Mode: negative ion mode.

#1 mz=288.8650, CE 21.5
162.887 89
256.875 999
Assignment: Likely inorganic or metal-containing ion. A better scan would help confirm this. (p = 0.78). tR 34.4 min.

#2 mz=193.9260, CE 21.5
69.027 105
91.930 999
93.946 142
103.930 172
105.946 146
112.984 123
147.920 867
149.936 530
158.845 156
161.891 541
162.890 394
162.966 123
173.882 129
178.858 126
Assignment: Likely inorganic or metal-containing ion. (p = 0.80) The spectrum may be mixed. tR 34.4 min.

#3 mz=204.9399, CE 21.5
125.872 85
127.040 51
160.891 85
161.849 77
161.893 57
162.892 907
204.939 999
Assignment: Likely inorganic or metal-containing ion. (p = 0.80). tR 34.4 min.

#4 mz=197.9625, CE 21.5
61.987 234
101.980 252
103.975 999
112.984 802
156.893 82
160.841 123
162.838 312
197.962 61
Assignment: Likely inorganic or metal-containing ion. (p = 0.80). tR 34.4 min.

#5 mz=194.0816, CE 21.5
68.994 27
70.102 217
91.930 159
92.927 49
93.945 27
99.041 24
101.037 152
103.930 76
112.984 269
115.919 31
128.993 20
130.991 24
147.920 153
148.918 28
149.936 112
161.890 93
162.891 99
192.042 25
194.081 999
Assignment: Likely inorganic or metal-containing ion. A better scan would help confirm this. (p = 0.78) The spectrum may be mixed. tR 34.4 min.

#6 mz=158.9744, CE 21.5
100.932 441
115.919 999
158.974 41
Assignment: Likely inorganic or metal-containing ion. (p = 0.80). tR 34.4 min.

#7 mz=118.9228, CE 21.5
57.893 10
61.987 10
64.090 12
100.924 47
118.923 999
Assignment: Likely inorganic or metal-containing ion. (p = 0.65). tR 34.4 min.

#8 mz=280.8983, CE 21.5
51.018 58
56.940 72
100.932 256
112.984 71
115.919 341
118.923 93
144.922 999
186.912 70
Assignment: Likely inorganic or metal-containing ion. (p = 0.80). tR 34.4 min.

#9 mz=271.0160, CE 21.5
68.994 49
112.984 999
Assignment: Likely inorganic or metal-containing ion. (p = 0.80). tR 34.5 min.

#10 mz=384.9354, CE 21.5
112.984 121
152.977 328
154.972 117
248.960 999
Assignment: Likely inorganic or metal-containing ion. (p = 0.80). tR 34.5 min.

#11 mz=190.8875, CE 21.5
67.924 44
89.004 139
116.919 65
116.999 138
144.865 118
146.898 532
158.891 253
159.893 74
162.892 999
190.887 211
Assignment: Likely inorganic or metal-containing ion. (p = 0.80). tR 34.5 min.

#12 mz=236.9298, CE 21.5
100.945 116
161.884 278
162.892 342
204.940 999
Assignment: Likely inorganic or metal-containing ion. (p = 0.80). tR 34.5 min.

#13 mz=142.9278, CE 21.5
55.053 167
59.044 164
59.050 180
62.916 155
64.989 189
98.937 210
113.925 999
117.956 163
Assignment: Likely inorganic or metal-containing ion. A better scan would help confirm this. (p = 0.78). tR 34.5 min.

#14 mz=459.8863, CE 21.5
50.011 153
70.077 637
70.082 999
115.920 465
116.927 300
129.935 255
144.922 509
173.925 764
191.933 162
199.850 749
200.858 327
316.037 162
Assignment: Likely inorganic or metal-containing ion. (p = 0.65). tR 34.5 min.

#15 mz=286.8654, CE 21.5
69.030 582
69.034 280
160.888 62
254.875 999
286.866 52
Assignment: Likely inorganic or metal-containing ion. (p = 0.80). tR 34.5 min.

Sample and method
Organism: Solanum lycopersicum
Mass spectrometer: Thermo Q Exactive Plus Orbitrap
Material: roots
Treatment: control (no waterlogging)
Strain: Moneymaker
Method: C30 reversed phase, negative mode
Extract: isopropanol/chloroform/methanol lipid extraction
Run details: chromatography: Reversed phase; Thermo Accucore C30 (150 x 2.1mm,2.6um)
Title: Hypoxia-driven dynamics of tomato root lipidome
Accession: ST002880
